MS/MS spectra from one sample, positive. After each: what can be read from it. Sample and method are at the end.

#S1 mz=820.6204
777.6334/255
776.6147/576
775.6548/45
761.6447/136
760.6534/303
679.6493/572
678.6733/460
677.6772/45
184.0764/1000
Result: [M+H]+ of PC O-40:6, C48H86NO7P. It comes off at 57.8 min.

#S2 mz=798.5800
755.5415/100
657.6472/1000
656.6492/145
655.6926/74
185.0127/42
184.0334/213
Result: Best ion formula, uncertain: C45H83NO8P+. The selected precursor is its M+2 isotope peak. It comes off at 57.9 min.

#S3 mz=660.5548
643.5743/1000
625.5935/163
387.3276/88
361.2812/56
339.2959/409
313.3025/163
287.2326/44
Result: Best ion formula, uncertain: C41H74NO5+. Some main peaks are unassigned, so the spectrum may be mixed. It comes off at 57.9 min.

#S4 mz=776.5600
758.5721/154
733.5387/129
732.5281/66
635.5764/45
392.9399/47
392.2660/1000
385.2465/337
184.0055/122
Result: Best ion formula, uncertain: C45H79NO7P+. This scan alone may not settle the call. It comes off at 58.0 min.

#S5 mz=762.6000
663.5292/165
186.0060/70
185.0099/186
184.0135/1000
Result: Best ion formula, uncertain: C42H85NO8P+. Class: Glycerophospholipids. This scan alone may not settle the call. It comes off at 58.0 min.
Fragment ions: 663.5292 C37H76O7P+ loss of C5H9NO

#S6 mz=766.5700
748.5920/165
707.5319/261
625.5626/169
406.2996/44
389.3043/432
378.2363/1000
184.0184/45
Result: Best ion formula, uncertain: C44H81NO7P+. This scan alone may not settle the call. It comes off at 58.1 min.

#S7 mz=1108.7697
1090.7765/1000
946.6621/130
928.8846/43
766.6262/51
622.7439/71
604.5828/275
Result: Best ion formula, uncertain: C58H110NO18+. This scan alone may not settle the call. Some main peaks are unassigned, so the spectrum may be mixed. It comes off at 58.1 min.

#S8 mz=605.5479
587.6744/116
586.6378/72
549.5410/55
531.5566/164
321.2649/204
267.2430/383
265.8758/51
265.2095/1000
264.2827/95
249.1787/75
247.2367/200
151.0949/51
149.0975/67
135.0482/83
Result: Ion formula C39H73O4+; adduct and structure open. This scan alone may not settle the call. It comes off at 58.1 min.

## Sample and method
Species: Mus musculus
MS platform: LTQ Orbitrap Velos
Study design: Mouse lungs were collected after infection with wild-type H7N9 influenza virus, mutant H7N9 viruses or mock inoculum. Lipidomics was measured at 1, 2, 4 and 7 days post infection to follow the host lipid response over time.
Sample metadata: material: lung; method: lipidomics LC-MS/MS positive mode, LTQ Orbitrap Velos; time: 4 days
Title: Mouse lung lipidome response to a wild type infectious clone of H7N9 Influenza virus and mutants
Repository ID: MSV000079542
